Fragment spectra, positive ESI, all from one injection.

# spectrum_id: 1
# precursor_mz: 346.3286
107.0811 = 30
114.0988 = 38
118.0896 = 27
121.0983 = 21
130.0837 = 32
132.1038 = 416
136.1139 = 21
150.1138 = 558 C6H16NO3+ (C14H28 lost)
170.9960 = 22
175.0099 = 26
176.0285 = 23
178.9801 = 18
224.8973 = 23
259.2826 = 23
270.2838 = 32
273.0705 = 20
300.2778 = 24
302.3027 = 99
304.3057 = 20
346.3307 = 1000 C20H44NO3+ precursor
-> Ion C20H44NO3+, likely [M]+ of C20H44NO3; structure open. This scan alone may not settle the call. Retention 324 s.
Chance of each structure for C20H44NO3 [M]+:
  tris(2-hydroxyethyl)-tetradecylazanium, CCCCCCCCCCCCCC[N+](CCO)(CCO)CCO, p=40%
  other, p=60%

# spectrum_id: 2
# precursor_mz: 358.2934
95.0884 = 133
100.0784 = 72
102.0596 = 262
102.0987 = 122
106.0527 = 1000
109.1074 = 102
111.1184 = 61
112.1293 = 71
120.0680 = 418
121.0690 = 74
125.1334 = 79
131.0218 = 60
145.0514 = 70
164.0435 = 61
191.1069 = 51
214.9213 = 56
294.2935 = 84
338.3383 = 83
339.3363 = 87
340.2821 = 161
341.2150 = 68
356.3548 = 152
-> Best ion formula, uncertain: C20H40NO4+. Some main peaks are unassigned, so the spectrum may be mixed. Retention 410 s.

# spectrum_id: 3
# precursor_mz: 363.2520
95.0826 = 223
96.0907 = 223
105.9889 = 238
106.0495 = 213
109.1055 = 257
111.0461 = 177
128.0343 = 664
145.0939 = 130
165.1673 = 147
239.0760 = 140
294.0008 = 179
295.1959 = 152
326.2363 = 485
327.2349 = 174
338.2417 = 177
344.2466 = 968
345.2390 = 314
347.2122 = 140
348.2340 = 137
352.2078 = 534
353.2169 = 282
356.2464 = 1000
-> Best ion formula, uncertain: C20H36NaO4+. This ion alone may not settle the call. Some main peaks are unassigned, so the spectrum may be mixed. Retention 397 s.

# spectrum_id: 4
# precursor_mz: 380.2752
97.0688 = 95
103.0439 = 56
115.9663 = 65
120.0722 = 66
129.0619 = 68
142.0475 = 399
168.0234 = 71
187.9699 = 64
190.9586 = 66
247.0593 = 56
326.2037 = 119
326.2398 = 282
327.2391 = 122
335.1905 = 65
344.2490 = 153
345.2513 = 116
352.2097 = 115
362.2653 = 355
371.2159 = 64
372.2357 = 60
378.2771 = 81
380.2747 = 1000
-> Best ion formula, uncertain: C20H39NNaO4+. This ion alone may not settle the call. Retention 407 s.

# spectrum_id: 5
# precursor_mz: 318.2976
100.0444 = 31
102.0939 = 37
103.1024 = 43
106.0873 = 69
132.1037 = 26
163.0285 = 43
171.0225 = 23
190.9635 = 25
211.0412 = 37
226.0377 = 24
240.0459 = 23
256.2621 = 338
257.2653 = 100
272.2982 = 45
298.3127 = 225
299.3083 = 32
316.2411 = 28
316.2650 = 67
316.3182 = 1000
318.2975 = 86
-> Best ion formula, uncertain: C18H40NO3+. This scan alone may not settle the call. Some main peaks are unassigned, so the spectrum may be mixed. Retention 347 s.

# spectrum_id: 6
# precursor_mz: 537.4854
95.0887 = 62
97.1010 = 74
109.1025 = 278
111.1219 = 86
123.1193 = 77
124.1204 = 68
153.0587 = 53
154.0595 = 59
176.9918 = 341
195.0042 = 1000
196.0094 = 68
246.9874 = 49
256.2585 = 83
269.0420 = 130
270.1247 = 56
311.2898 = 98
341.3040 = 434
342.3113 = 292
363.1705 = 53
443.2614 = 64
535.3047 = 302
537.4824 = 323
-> By mass alone: 109.1025 C8H13+, 97.1010 C7H13+. No formula scored well. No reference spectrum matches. Retention 404 s.

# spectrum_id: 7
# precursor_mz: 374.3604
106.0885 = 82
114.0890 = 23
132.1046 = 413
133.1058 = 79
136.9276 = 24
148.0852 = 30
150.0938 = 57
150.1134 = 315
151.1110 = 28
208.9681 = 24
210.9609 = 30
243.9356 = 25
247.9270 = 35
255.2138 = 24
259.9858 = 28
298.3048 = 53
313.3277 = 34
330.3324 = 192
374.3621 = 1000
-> Best ion formula, uncertain: C22H48NO3+. This scan alone may not settle the call. Retention 358 s.

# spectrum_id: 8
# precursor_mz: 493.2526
120.9684 = 104 C2H2O4P+
151.9825 = 48
176.9952 = 455
195.0036 = 1000 C3H9NaO6P+
196.0017 = 89
197.0211 = 50
214.9949 = 50
249.0164 = 47
264.8781 = 47
269.0396 = 155 C6H15NaO8P+
299.2578 = 862 C18H35O3+ (C3H8NaO6P lost)
300.2614 = 288
301.2619 = 82
308.9506 = 74
339.2407 = 74
339.8129 = 44
366.2012 = 46
401.2046 = 191 C18H35NaO6P+ (C3H8O3 lost)
419.2161 = 137 C18H37NaO7P+ (C3H6O2 lost)
454.9082 = 51
475.2374 = 112
493.2582 = 364 C21H43NaO9P+ precursor
-> Likely the lipid LPG 15:0 (C21H43O9P, [M+Na]+). Retention 340 s.

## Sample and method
Organism: Bacillus subtilis
Mass spectrometer: maXis
Strain: EA-CB0015
Genotype: morphotype S
Title: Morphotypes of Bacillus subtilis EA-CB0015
